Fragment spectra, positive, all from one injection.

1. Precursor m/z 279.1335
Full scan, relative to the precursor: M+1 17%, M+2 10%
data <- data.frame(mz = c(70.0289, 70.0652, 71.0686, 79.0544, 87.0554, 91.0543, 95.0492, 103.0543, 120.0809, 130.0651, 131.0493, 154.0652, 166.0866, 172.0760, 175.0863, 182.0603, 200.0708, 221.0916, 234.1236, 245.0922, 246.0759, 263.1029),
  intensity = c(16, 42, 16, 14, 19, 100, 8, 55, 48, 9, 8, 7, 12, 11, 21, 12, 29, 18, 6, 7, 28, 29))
C14H19N2O4+; most likely C14H18N2O4 as [M+H]+. No structure assigned. RT = 9.8 min CE 53.
Fragment ions: m/z 70.0289 C3H4NO+; m/z 70.0652 C4H8N+; m/z 79.0544 C6H7+; m/z 87.0554 C3H7N2O+; m/z 91.0543 C7H7+; m/z 95.0492 C6H7O+; m/z 103.0543 C8H7+; m/z 120.0809 C8H10N+; m/z 130.0651 C9H8N+; m/z 131.0493 C9H7O+; m/z 154.0652 C11H8N+; m/z 166.0866 C9H12NO2+; m/z 172.0760 C11H10NO+; m/z 175.0863 C10H11N2O+; m/z 182.0603 C12H8NO+ (loss of C2H11NO3); m/z 200.0708 C12H10NO2+ (loss of C2H9NO2); m/z 221.0916 C11H13N2O3+ (loss of C3H6O); m/z 245.0922 C13H13N2O3+ (loss of CH6O); m/z 263.1029 C13H15N2O4+ (loss of CH4)

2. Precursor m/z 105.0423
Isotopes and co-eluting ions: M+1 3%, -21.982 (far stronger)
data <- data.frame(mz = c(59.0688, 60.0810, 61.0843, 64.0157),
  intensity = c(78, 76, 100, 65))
Ion formula C4H6N2Na+; adduct and structure open. This ion alone may not settle the call. RT = 9.5 min CE 53.

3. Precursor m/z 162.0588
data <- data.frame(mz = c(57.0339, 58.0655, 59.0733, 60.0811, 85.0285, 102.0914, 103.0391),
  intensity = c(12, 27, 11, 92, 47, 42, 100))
By mass alone: 102.0914 C5H12NO+, 85.0285 C4H5O2+, 60.0811 C3H10N+, 58.0655 C3H8N+, 57.0339 C3H5O+. Commonly read as 85.0285 (the acylcarnitine marker), though other structures fit. Formula: undetermined. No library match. The spectrum may be mixed. RT = 9.3 min CE 53.

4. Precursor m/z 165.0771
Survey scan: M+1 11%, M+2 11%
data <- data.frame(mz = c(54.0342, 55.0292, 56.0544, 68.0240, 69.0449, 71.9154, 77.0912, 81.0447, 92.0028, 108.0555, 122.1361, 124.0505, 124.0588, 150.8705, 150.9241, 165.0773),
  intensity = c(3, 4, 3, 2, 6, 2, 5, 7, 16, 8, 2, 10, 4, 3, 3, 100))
Ion formula C7H9N4O+; adduct and structure open. RT = 9.4 min CE 53.
Fragment ions: m/z 54.0342 C3H4N+; m/z 55.0292 C2H3N2+; m/z 69.0449 C3H5N2+ (loss of C4H4N2O); m/z 81.0447 C4H5N2+ (loss of C3H4N2O); m/z 108.0555 C5H6N3+ (loss of C2H3NO); m/z 124.0505 C5H6N3O+ (loss of C2H3N); m/z 165.0773 C7H9N4O+ precursor

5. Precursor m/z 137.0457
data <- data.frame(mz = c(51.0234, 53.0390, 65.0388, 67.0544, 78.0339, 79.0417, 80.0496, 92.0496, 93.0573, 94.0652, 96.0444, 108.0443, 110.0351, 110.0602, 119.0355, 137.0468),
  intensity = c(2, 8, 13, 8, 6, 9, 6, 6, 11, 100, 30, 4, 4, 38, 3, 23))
By mass alone: 96.0444 C5H6NO+, 92.0496 C6H6N+, 80.0496 C5H6N+, 78.0339 C5H4N+, 67.0544 C5H7+, 65.0388 C5H5+. Formula: undetermined. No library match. The spectrum may be mixed. RT = 9.3 min CE 53.

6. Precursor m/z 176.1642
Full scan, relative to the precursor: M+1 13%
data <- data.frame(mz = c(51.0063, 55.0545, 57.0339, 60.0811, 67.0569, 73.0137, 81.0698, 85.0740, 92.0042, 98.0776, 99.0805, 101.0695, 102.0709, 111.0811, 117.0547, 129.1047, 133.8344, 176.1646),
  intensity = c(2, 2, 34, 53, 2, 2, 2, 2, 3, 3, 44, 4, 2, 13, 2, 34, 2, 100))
Tentative composition C9H22NO2+. RT = 9.3 min CE 53.
Fragment ions: m/z 55.0545 C4H7+; m/z 57.0339 C3H5O+; m/z 60.0811 C3H10N+; m/z 99.0805 C6H11O+ (loss of C3H11NO); m/z 176.1646 C9H22NO2+ precursor
Candidates for C9H22NO2 [M]+, with the chance of each: CCC(O)CC(O)C[N+](C)(C)C (in silico) (0.09); 5,6-dihydroxyhexyl(trimethyl)azanium, C[N+](C)(C)CCCCC(O)CO (0.07); Muscaridine, CC(O)C(O)CCC[N+](C)(C)C (0.04); CCCC(O)C(O)C[N+](C)(C)C (in silico) (0.03); other (0.77)

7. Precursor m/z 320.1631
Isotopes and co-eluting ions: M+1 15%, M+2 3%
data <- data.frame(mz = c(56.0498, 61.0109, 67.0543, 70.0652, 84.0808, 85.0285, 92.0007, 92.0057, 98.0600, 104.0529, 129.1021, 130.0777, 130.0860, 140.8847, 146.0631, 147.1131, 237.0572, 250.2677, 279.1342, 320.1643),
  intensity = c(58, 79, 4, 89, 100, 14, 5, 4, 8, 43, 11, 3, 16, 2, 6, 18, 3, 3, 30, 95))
By mass alone: 147.1131 C6H15N2O2+, 130.0860 C6H12NO2+, 129.1021 C6H13N2O+, 98.0600 C5H8NO+, 85.0285 C4H5O2+, 84.0808 C5H10N+, 70.0652 C4H8N+, 56.0498 C3H6N+. Commonly read as 84.0808 (lysine or pipecolate immonium), 70.0652 (proline immonium), though other structures fit. Ranked ion formulas (unconfirmed): C13H26N3O4S+ 0.15. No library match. RT = 9.8 min CE 53.

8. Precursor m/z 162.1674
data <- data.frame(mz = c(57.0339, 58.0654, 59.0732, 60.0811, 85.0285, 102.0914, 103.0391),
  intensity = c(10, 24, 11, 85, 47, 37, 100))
Formula: undetermined. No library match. The spectrum may be mixed. RT = 9.3 min CE 53.

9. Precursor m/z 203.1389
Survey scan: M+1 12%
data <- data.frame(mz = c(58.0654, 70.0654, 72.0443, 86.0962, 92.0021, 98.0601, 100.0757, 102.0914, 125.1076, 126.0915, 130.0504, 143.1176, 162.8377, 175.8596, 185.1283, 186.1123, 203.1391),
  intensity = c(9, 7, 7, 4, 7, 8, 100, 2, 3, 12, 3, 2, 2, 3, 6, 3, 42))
[M+H]+ of C9H18N2O3; best candidate, uncertain: N-Acetylisoputreanine, CC(=O)NCCCNCCCC(=O)O. Class: Carboxylic acids and derivatives. RT = 9.8 min CE 53.
Fragment ions: m/z 58.0654 C3H8N+; m/z 70.0654 C4H8N+; m/z 72.0443 C3H6NO+; m/z 86.0962 C5H12N+; m/z 98.0601 C5H8NO+; m/z 100.0757 C5H10NO+; m/z 126.0915 C7H12NO+ (loss of C2H7NO2); m/z 185.1283 C9H17N2O2+ (loss of H2O); m/z 203.1391 C9H19N2O3+ precursor
Candidates for C9H18N2O3 [M+H]+, with the chance of each: N-Acetylisoputreanine, CC(=O)NCCCNCCCC(=O)O (0.67); other (0.33)

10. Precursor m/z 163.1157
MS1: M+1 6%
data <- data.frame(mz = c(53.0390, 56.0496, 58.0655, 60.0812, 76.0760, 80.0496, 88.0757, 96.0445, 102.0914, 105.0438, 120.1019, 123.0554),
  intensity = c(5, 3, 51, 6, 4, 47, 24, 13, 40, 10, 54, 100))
Tentative composition C7H16NO3+. What was isolated is the M+1 isotope of that ion. RT = 9.4 min CE 53.

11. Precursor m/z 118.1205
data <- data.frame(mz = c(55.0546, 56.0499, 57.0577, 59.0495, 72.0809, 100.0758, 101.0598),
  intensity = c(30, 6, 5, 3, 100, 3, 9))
By mass alone: 72.0809 C4H10N+. Formula: undetermined. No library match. The spectrum may be mixed. RT = 9.6 min CE 53.

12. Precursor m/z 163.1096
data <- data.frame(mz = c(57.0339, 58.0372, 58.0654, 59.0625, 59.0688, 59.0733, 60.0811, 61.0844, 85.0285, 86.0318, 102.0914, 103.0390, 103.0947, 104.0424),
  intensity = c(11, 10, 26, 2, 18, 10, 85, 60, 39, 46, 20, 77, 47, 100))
By mass alone: 103.0390 C4H7O3+, 102.0914 C5H12NO+, 60.0811 C3H10N+, 58.0654 C3H8N+, 57.0339 C3H5O+. Formula: undetermined. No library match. The spectrum may be mixed. RT = 9.3 min CE 53.

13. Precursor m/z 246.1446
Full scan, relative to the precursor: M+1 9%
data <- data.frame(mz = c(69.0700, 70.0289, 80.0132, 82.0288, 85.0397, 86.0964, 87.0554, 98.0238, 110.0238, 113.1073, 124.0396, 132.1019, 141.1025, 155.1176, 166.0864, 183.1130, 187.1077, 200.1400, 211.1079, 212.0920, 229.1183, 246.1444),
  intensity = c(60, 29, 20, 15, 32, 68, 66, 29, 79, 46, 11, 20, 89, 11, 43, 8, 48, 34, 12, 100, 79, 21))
C10H20N3O4+; most likely C10H19N3O4 as [M+H]+. No structure assigned. Class: Carboxylic acids and derivatives. RT = 9.7 min CE 53.
Fragment ions: m/z 69.0700 C5H9+; m/z 70.0289 C3H4NO+; m/z 80.0132 C4H2NO+; m/z 82.0288 C4H4NO+; m/z 85.0397 C3H5N2O+; m/z 86.0964 C5H12N+; m/z 87.0554 C3H7N2O+; m/z 98.0238 C4H4NO2+; m/z 110.0238 C5H4NO2+; m/z 113.1073 C6H13N2+; m/z 124.0396 C6H6NO2+; m/z 132.1019 C6H14NO2+; m/z 141.1025 C7H13N2O+; m/z 155.1176 C8H15N2O+ (loss of C2H5NO3); m/z 166.0864 C9H12NO2+ (loss of CH8N2O2); m/z 183.1130 C9H15N2O2+ (loss of CH5NO2); m/z 187.1077 C8H15N2O3+ (loss of C2H5NO); m/z 200.1400 C9H18N3O2+ (loss of CH2O2); m/z 211.1079 C10H15N2O3+ (loss of H2O + NH3); m/z 229.1183 C10H17N2O4+ (loss of NH3); m/z 246.1444 C10H20N3O4+ precursor
Candidates for C10H19N3O4 [M+H]+, with the chance of each: Asparaginyl-Isoleucine, CCC(C)C(NC(=O)C(N)CC(N)=O)C(=O)O (0.18); Asn-Leu, CC(C)CC(NC(=O)C(N)CC(N)=O)C(=O)O (0.04); other (0.78)

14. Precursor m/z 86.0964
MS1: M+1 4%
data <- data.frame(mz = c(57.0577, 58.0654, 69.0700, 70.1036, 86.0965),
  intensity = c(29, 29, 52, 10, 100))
C5H12N+; most likely C5H11N as [M+H]+. No structure assigned. RT = 9.8 min CE 53.
Fragment ions: m/z 58.0654 C3H8N+ (loss of C2H4); m/z 69.0700 C5H9+ (loss of NH3); m/z 86.0965 C5H12N+ precursor

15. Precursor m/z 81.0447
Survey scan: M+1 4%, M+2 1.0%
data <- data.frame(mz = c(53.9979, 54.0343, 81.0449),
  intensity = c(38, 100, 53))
C4H5N2+; most likely C4H4N2 as [M+H]+. No structure assigned. RT = 9.2 min CE 53.
Fragment ions: m/z 54.0343 C3H4N+ (loss of HCN); m/z 81.0449 C4H5N2+ precursor
Candidates for C4H4N2 [M+H]+, with the chance of each: Pyrimidine, c1cncnc1 (0.29); Pyridazine, c1ccnnc1 (0.07); Pyrazine, c1cnccn1 (0.07); other (0.57)

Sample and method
Organism or sample type: Mus musculus
Instrument: Thermo Q Exactive Orbitrap
Run details: treatment: vehicle (saline); time: 4 h after injection; material: duodenum intestinal content; sample source: Intestinal content; treatment group: Vehicle; chromatography: HILIC; Merck SeQuant ZIC-HILIC (150 x 2.1 mm, 5 µm)
Title: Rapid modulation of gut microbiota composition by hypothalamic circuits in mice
